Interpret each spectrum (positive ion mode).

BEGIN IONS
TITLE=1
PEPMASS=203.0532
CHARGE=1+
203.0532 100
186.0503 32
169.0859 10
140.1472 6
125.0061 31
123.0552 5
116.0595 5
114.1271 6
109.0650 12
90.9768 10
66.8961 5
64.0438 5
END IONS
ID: Composition C12H11OS+; not identified further. A better scan would help confirm this. It comes off at 4.9 min.

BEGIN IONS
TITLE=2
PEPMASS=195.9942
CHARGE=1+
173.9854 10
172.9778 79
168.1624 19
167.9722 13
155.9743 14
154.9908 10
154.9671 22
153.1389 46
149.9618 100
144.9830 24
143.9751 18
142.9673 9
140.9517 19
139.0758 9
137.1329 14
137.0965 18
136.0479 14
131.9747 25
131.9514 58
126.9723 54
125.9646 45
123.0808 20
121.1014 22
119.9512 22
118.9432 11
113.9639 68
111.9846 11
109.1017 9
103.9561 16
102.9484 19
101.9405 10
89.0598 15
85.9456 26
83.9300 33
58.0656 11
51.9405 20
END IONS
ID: Likely inorganic or metal-containing ion. Estimated probability 0.80. It comes off at 5.0 min.

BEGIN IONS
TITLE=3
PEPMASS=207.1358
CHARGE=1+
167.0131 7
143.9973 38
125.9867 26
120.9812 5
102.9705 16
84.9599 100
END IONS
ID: Composition C11H20NaO2+; not identified further. Another ion of the same compound would help confirm this. Some main peaks are unassigned, so the spectrum may be mixed. It comes off at 4.9 min.

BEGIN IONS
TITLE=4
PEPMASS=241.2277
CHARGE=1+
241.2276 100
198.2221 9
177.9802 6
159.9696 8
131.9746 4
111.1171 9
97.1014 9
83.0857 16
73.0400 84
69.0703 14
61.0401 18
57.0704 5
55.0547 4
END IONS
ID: Ion C14H29N2O+, likely [M+H]+ of C14H28N2O; structure open. Estimated probability 0.88. It comes off at 5.0 min.
Peaks:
- 241.2276: C14H29N2O+ (precursor)
- 198.2221: C13H28N+ (HNCO lost)
- 111.1171: C8H15+
- 97.1014: C7H13+
- 83.0857: C6H11+
- 73.0400: C2H5N2O+
- 69.0703: C5H9+
- 57.0704: C4H9+
- 55.0547: C4H7+
Structure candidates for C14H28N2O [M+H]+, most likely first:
- 4-undecylimidazolidin-2-one, CCCCCCCCCCCC1CNC(=O)N1, p=0.08
- 5,5-dipentyl-1,3-diazinan-2-one, CCCCCC1(CCCCC)CNC(=O)NC1, p=0.07
- 4,5,6-tri(propan-2-yl)-1,3-diazepan-2-one, CC(C)C1CNC(=O)NC(C(C)C)C1C(C)C, p=0.04
- CCCCCC1(CCCCC)CCNC(=O)N1 (in silico), p=0.03
- something else, p=0.78

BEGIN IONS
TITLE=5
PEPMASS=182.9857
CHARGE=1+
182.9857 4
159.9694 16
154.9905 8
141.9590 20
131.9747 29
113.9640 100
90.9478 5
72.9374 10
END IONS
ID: Likely inorganic or metal-containing ion. Estimated probability 0.80. It comes off at 5.0 min.

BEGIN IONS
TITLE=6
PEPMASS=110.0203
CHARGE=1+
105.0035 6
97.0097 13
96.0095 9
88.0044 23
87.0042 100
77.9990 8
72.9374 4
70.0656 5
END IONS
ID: Likely magnesium adduct ion: MgC2H4N3O+. A better scan would help confirm this. Estimated probability 0.89. It comes off at 5.0 min.

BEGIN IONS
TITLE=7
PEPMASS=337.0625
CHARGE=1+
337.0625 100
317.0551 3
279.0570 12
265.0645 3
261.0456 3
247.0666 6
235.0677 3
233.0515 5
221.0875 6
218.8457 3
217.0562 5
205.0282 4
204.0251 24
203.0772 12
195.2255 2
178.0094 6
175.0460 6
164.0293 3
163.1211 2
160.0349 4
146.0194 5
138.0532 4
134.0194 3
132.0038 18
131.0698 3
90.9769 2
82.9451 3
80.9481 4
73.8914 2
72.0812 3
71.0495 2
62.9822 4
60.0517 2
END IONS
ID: Fragments with one fitting formula: 72.0812 C4H10N+, 71.0495 C4H7O+. No formula scored well. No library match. It comes off at 4.8 min.

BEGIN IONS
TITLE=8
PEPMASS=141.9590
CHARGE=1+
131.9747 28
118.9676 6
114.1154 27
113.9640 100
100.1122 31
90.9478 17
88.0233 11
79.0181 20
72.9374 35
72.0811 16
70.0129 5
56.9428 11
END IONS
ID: Likely inorganic or metal-containing ion. Estimated probability 0.80. It comes off at 5.0 min.

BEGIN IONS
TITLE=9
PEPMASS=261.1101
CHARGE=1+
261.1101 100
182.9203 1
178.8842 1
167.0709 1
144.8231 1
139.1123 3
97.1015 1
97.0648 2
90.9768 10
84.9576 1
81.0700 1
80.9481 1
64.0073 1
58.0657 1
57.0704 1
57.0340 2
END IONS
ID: Best ion formula, uncertain: C13H18NaO4+. Another ion of the same compound would help confirm this. It comes off at 4.9 min.

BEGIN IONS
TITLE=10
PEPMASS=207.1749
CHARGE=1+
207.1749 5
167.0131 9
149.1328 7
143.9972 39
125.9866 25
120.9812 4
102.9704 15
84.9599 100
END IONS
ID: Best ion formula, uncertain: C14H23O+. A better scan would help confirm this. Some main peaks are unassigned, so the spectrum may be mixed. It comes off at 4.9 min.

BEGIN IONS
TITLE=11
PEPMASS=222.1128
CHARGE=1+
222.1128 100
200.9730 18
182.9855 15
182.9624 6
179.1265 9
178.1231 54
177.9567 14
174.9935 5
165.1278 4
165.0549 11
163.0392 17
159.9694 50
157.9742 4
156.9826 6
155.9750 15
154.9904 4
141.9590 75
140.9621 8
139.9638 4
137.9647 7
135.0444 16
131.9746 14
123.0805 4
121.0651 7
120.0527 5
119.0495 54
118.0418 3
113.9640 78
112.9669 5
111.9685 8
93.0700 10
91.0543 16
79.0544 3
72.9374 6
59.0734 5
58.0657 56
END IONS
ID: Best ion formula, uncertain: C12H16NO3+. It comes off at 5.1 min.

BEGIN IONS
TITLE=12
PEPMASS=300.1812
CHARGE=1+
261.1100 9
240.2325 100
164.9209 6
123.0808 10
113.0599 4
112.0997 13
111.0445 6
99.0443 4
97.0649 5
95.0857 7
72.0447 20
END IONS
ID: Composition C15H26NO5+; not identified further. Some main peaks are unassigned, so the spectrum may be mixed. It comes off at 4.9 min.

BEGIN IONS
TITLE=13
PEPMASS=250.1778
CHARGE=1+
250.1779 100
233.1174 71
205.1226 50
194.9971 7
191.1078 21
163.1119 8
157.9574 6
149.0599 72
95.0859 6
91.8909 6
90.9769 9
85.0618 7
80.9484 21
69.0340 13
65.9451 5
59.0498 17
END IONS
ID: Composition C13H25NNaO2+; not identified further. Another ion of the same compound would help confirm this. Some main peaks are unassigned, so the spectrum may be mixed. It comes off at 5.1 min.

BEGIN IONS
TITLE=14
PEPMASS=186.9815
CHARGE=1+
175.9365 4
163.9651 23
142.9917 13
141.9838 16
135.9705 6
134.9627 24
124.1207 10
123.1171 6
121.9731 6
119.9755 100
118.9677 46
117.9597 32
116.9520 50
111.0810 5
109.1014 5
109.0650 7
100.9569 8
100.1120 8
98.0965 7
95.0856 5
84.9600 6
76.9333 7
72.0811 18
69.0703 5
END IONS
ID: Likely inorganic or metal-containing ion. Estimated probability 0.80. It comes off at 4.9 min.

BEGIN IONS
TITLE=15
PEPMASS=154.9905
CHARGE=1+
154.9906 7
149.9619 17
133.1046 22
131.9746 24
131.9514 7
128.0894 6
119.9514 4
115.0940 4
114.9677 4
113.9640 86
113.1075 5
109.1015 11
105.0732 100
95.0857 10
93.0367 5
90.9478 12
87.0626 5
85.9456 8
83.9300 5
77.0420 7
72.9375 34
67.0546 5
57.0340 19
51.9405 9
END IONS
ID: Likely iron adduct ion: FeC4H7N2O+. Estimated probability 0.95. It comes off at 4.9 min.

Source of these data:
Organism: Rattus norvegicus
Instrument: Q Exactive
Sex: male
Study: Nicotine Feeding Response Metabolomics
Repository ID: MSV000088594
